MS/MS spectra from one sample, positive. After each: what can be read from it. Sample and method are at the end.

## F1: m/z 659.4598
139.122 <48> <C8H15N2+>
191.109 <54>
223.143 <95> <C10H20N2NaO2+>
251.085 <48>
269.151 <122>
279.081 <46>
292.154 <133>
331.204 <49>
334.124 <46>
335.273 <78>
353.212 <140>
354.211 <59>
360.256 <46> <C22H34NO3+>
381.275 <93>
382.269 <45>
403.255 <54>
443.334 <105> <C23H48NaO6+>
444.333 <58>
465.327 <77> <C24H46N2NaO5+ loss of C12H18O2>
466.335 <46>
486.283 <48> <C26H41NNaO6+ loss of C10H23NO>
487.316 <76> <C26H44N2NaO5+ loss of C10H20O2>
488.316 <79>
547.334 <51> <C28H48N2NaO7+ loss of C8H16>
577.456 <50>
598.407 <48> <C34H57NNaO6+ loss of C2H7NO>
599.444 <119>
659.458 <999> <C36H64N2NaO7+ (precursor)>
Interpretation: Likely formula C36H64N2O7 ([M+Na]+, ion C36H64N2NaO7+). A better scan would help confirm this. (p = 0.84). RT = 10.4 min

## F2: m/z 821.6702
58.086 <43>
104.113 <40>
124.999 <56>
133.101 <46> <C10H13+>
135.077 <44> <C4H11N2O3+>
184.074 <999> <C5H15NO4P+>
185.081 <63>
239.212 <43> <C14H27N2O+>
239.238 <40> <C16H31O+>
288.187 <47>
337.101 <48>
431.168 <51>
509.330 <42>
527.306 <41>
549.337 <103>
550.339 <49>
597.224 <45>
632.565 <45>
637.551 <73> <C36H78O6P+ loss of C9H16N2O2>
653.294 <45>
656.617 <114>
657.614 <42>
709.353 <42>
710.550 <42>
817.512 <48>
819.543 <40>
819.604 <54>
821.672 <184> <C45H94N2O8P+ (precursor)>
Interpretation: Likely formula C45H90NO8P ([M+NH4]+, ion C45H94N2O8P+). (p = 0.74). RT = 10.0 min

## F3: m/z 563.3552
121.063 <22> <C6H10NaO+>
121.100 <20>
133.065 <54> <C9H9O+>
151.076 <126> <C9H11O2+>
161.060 <28> <C10H9O2+>
179.071 <255> <C10H11O3+>
180.071 <29>
181.123 <24> <C11H17O2+>
197.081 <299> <C10H13O4+>
198.083 <51>
215.092 <23> <C10H15O5+>
234.151 <22>
236.129 <49>
279.085 <63>
280.090 <23>
280.153 <31>
336.144 <24>
339.109 <31>
391.207 <78> <C20H32NaO6+ loss of C10H20O2>
392.216 <28>
448.266 <42>
449.269 <20>
451.230 <82> <C22H36NaO8+ loss of C8H16>
503.333 <74> <C28H48NaO6+ loss of C2H4O2>
504.339 <34>
560.391 <205>
561.397 <185>
563.355 <999> <C30H52NaO8+ (precursor)>
Interpretation: Best ion formula, uncertain: C30H52NaO8+. (p = 0.71). RT = 10.2 min

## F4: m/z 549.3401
133.065 <23> <C9H9O+>
139.076 <54> <C8H11O2+>
161.061 <53> <C10H9O2+>
165.055 <21> <C9H9O3+>
167.071 <92> <C9H11O3+>
179.070 <108> <C10H11O3+>
183.063 <44> <C7H12NaO4+>
184.073 <48>
185.081 <90> <C9H13O4+>
189.055 <55> <C11H9O3+>
197.080 <24>
207.066 <155> <C11H11O4+>
208.072 <24>
225.077 <190> <C11H13O5+>
226.081 <23>
235.133 <25> <C14H19O3+>
305.168 <24>
377.194 <64> <C19H30NaO6+ loss of C10H20O2>
378.190 <23>
379.207 <47>
433.257 <22> <C23H38NaO6+ loss of C6H12O2>
437.214 <41> <C21H34NaO8+ loss of C8H16>
489.318 <80> <C27H46NaO6+ loss of C2H4O2>
490.319 <33>
491.332 <23> <C27H48NaO6+ loss of C2H2O2>
546.375 <46>
547.378 <33>
549.340 <999> <C29H50NaO8+ (precursor)>
Interpretation: Best ion formula, uncertain: C29H50NaO8+. (p = 0.63). RT = 10.0 min

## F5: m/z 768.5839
71.913 <43>
109.098 <39>
134.122 <37>
147.000 <45>
168.078 <109> <C5H15NO3P+>
183.988 <38>
184.074 <999> <C5H15NO4P+>
185.077 <107>
247.198 <37>
278.141 <42> <C15H20NO4+>
446.256 <33>
451.325 <41>
582.465 <42> <C34H65NO4P+ loss of C10H18O3>
750.460 <39>
764.483 <32>
764.545 <41>
764.647 <60>
765.456 <45>
765.616 <178>
766.479 <31>
766.574 <151>
766.615 <105>
766.635 <85>
768.592 <116> <C44H83NO7P+ (precursor)>
Interpretation: Best ion formula, uncertain: C44H83NO7P+. (p = 0.57). RT = 10.2 min

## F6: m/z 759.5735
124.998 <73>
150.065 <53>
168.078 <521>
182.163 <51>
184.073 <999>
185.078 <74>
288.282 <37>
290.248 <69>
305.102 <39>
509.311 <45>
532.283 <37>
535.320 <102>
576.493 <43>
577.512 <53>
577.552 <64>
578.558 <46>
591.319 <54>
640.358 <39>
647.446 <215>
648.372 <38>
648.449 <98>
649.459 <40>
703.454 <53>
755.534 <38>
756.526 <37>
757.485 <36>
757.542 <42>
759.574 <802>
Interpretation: A weak lead: PC 34:2, C42H80NO8P, [M+H]+. The selected precursor is its M+1 isotope peak. (p = 0.57). RT = 10.1 min

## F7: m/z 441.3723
105.071 <41> <C8H9+>
107.087 <50> <C8H11+>
109.101 <62> <C8H13+>
121.100 <52> <C9H13+>
123.117 <52> <C9H15+>
133.105 <43>
135.115 <75>
141.057 <52>
153.055 <52>
159.065 <41>
173.134 <66> <C13H17+>
177.163 <51> <C13H21+>
181.049 <132>
185.142 <45>
187.153 <41>
189.164 <42> <C14H21+>
191.177 <40>
199.064 <55>
199.150 <44> <C15H19+>
215.179 <56> <C16H23+>
217.158 <52> <C15H21O+>
217.196 <45> <C16H25+>
233.190 <83> <C16H25O+>
235.168 <63> <C15H23O2+>
255.123 <59>
269.222 <43>
287.239 <113> <C20H31O+ loss of C10H18O>
441.373 <999> <C30H49O2+ (precursor)>
Interpretation: Ion formula C30H49O2+; adduct and structure open. (p = 0.98). RT = 10.2 min

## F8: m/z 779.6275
98.983 <59>
124.998 <44> <C4HN2O3+>
168.078 <106> <C5H15NO3P+>
169.080 <63>
184.073 <999> <C5H15NO4P+>
185.077 <85>
186.083 <61>
297.128 <41>
528.729 <44>
544.348 <36>
549.349 <34>
551.345 <34>
576.545 <34>
591.563 <58>
592.562 <36>
593.470 <36>
600.553 <46>
604.476 <34>
635.372 <46>
637.569 <40>
678.383 <41>
775.610 <44>
776.552 <61>
776.593 <62>
777.043 <34>
777.437 <58>
777.619 <47>
779.626 <221> <C42H88N2O8P+ (precursor)>
Interpretation: Best ion formula, uncertain: C42H88N2O8P+. A better scan would help confirm this. (p = 0.72). RT = 10.0 min

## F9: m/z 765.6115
71.050 <37>
97.115 <38>
125.001 <108> <C2H6O4P+>
150.069 <38>
153.052 <36>
168.079 <340> <C5H15NO3P+>
169.080 <41>
184.073 <999> <C5H15NO4P+>
185.075 <69>
189.096 <38>
233.118 <37>
236.149 <54> <C10H22NO5+>
265.158 <38>
325.193 <36>
333.159 <41>
420.164 <48>
464.312 <40>
578.563 <62>
624.522 <38>
703.430 <48>
761.508 <50>
761.578 <59>
762.484 <40>
763.151 <44>
763.460 <118>
763.571 <49>
763.628 <206>
765.606 <260> <C41H86N2O8P+ (precursor)>
Interpretation: Likely the lipid PC 33:0 (C41H82NO8P, [M+NH4]+). (p = 0.74). RT = 10.1 min

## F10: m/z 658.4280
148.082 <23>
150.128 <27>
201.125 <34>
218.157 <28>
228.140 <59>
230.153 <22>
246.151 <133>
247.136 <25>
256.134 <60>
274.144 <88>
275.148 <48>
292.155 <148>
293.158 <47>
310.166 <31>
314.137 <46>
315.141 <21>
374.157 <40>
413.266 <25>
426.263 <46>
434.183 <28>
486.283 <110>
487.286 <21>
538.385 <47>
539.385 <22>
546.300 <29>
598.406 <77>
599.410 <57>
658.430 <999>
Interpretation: Neutral losses: C2H4O2 to 598.406. Small ions: 150.128 C10H16N+. Formula: undetermined. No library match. RT = 10.4 min

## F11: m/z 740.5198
168.078 <146> <C5H15NO3P+>
184.073 <999> <C5H15NO4P+>
185.076 <125>
209.079 <53>
225.078 <67>
234.999 <53>
235.059 <152> <C5H16O8P+>
241.102 <54> <C19H13+>
253.068 <166>
271.081 <125>
311.290 <65>
323.117 <65>
336.186 <59>
380.176 <57>
383.205 <101>
436.231 <97>
465.318 <77>
551.362 <53>
597.488 <88>
628.394 <54> <C33H59NO8P+ loss of C8H16>
653.498 <56>
685.487 <54> <C38H70O8P+ loss of C3H5N>
713.508 <110> <C40H74O8P+ loss of HCN>
714.504 <53> <C39H73NO8P+ loss of C2H2>
737.454 <59>
738.499 <53>
738.543 <121>
740.519 <223> <C41H75NO8P+ (precursor)>
Interpretation: Best ion formula, uncertain: C41H75NO8P+. Class: Glycerophospholipids. (p = 0.74). RT = 10.1 min

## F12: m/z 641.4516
216.138 <144>
232.134 <88> <C14H18NO2+>
233.115 <93>
234.153 <164>
269.149 <90>
270.154 <117>
278.140 <90> <C15H20NO4+>
280.152 <163> <C13H23NNaO4+>
290.182 <97>
296.146 <85>
298.165 <119>
335.196 <102>
340.174 <180>
410.280 <106>
412.252 <99>
423.287 <116>
424.292 <115>
452.295 <107>
469.308 <126> <C26H42N2NaO4+ loss of C10H20O2>
474.280 <156> <C25H41NNaO6+ loss of C11H21N>
477.318 <815>
478.323 <230>
526.388 <92>
584.384 <125>
585.402 <87>
586.409 <117>
639.428 <93>
641.451 <999> <C36H62N2NaO6+ (precursor)>
Interpretation: Best ion formula, uncertain: C36H62N2NaO6+. Another ion of the same compound would help confirm this. (p = 0.82). RT = 10.3 min

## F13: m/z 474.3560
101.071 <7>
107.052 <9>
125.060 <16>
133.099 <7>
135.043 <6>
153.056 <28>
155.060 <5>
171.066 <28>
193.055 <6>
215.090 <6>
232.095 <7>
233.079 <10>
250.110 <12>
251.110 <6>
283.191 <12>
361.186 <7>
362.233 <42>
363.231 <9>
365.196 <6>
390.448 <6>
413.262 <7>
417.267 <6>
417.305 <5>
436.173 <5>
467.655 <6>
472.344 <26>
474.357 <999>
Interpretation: Best ion formula, uncertain: C29H48NO4+. A better scan would help confirm this. RT = 10.4 min

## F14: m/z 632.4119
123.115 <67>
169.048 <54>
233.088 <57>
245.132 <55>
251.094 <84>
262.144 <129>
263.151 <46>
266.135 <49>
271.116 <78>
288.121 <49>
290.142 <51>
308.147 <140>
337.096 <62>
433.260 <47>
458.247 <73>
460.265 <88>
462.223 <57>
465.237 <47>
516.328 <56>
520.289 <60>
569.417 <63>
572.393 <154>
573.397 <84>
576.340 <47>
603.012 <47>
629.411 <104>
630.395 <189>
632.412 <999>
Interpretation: Neutral losses: C2H4O2 to 572.393. Formula: undetermined. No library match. RT = 10.1 min

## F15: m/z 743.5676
97.062 <52>
104.105 <75>
125.006 <66>
147.126 <45>
168.077 <145>
184.074 <999> <C5H15NO4P+>
185.080 <110>
210.217 <48>
296.297 <45> <C19H38NO+>
352.270 <46>
381.295 <144>
382.302 <60>
385.240 <160>
385.292 <44>
489.255 <48>
561.412 <48>
562.481 <77>
564.467 <50>
572.323 <71>
573.442 <46> <C31H62N2O5P+ loss of C10H18O2>
599.544 <99>
600.526 <65>
724.540 <70>
725.560 <59> <C41H78N2O6P+ loss of H2O>
740.541 <67>
741.461 <69>
741.553 <56>
743.562 <102>
Interpretation: Likely the lipid SM 36:3;O3 (C41H79N2O7P, [M+H]+). (p = 0.74). RT = 9.9 min

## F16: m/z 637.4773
153.055 <195> <C8H9O3+>
205.133 <212> <C12H17N2O+>
223.144 <201> <C12H19N2O2+>
234.111 <123>
241.151 <122>
251.141 <242> <C13H19N2O3+>
269.149 <535> <C13H21N2O4+>
293.171 <166> <C12H25N2O6+>
311.162 <223>
317.186 <419> <C18H25N2O3+>
318.195 <134>
329.171 <110> <C15H25N2O6+>
335.191 <249>
335.266 <261>
353.206 <246> <C18H29N2O5+>
354.213 <151>
363.263 <188> <C21H35N2O3+>
365.197 <241> <C20H29O6+>
381.276 <225> <C21H37N2O4+>
423.286 <297> <C23H39N2O5+>
442.299 <147>
447.323 <119> <C26H43N2O4+ loss of C10H22O3>
465.332 <150> <C26H45N2O5+ loss of C10H20O2>
477.319 <742> <C28H45O6+ loss of C8H20N2O>
478.321 <150>
577.456 <999> <C34H61N2O5+ loss of C2H4O2>
578.461 <355>
637.479 <473> <C36H65N2O7+ (precursor)>
Interpretation: Likely formula C36H64N2O7 ([M+H]+, ion C36H65N2O7+). Another ion of the same compound would help confirm this. (p = 0.85). RT = 10.4 min

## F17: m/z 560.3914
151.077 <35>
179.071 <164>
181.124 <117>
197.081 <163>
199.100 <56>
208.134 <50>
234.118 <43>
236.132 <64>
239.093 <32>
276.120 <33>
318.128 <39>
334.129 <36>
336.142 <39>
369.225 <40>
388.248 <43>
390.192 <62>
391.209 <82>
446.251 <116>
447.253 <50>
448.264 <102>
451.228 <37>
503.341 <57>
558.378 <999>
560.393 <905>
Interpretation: Best ion formula, uncertain: C31H55NNaO6+. A better scan would help confirm this. RT = 10.3 min

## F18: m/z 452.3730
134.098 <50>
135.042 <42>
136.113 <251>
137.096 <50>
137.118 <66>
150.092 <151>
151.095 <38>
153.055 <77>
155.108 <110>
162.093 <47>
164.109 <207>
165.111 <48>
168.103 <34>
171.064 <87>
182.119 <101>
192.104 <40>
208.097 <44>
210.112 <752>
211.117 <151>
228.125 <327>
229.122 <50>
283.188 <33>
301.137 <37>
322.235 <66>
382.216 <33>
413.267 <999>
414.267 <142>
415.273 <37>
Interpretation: Small ions: 155.108 C9H15O2+, 136.113 C9H14N+. Formula: undetermined. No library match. RT = 10.4 min

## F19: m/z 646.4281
159.082 <33> <C11H11O+>
205.086 <41> <C12H13O3+>
207.138 <55>
216.098 <37> <C11H15NNaO2+>
223.096 <52> <C12H15O4+>
228.139 <64> <C15H18NO+>
234.150 <140> <C14H20NO2+>
235.154 <42>
241.109 <65> <C12H17O5+>
256.132 <67>
262.146 <80> <C15H20NO3+>
274.147 <65>
280.155 <107> <C15H22NO4+>
302.133 <37>
320.148 <89>
362.157 <77> <C17H25NNaO6+>
415.268 <34>
472.266 <127> <C25H39NNaO6+ loss of C10H22O2>
474.284 <112> <C25H41NNaO6+ loss of C10H20O2>
475.287 <42>
532.285 <41>
534.303 <91> <C27H45NNaO8+ loss of C8H16>
584.390 <93> <C33H55NNaO6+ loss of C2H6O2>
585.394 <66>
586.406 <117> <C33H57NNaO6+ loss of C2H4O2>
589.369 <62> <C32H54NaO8+ loss of C3H7N>
644.414 <632>
646.428 <999> <C35H61NNaO8+ (precursor)>
Interpretation: Best ion formula, uncertain: C35H61NNaO8+. A better scan would help confirm this. (p = 0.65). RT = 10.2 min

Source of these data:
Species: Tunicata
Acquired on: Bruker Maxis qTOF
Preparation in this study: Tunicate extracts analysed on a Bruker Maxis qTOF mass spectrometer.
Sample: setting: South Africa marine collection; method: Bruker Maxis qTOF; material: tunicate extract
Study: South African Tunicate Collection
MassIVE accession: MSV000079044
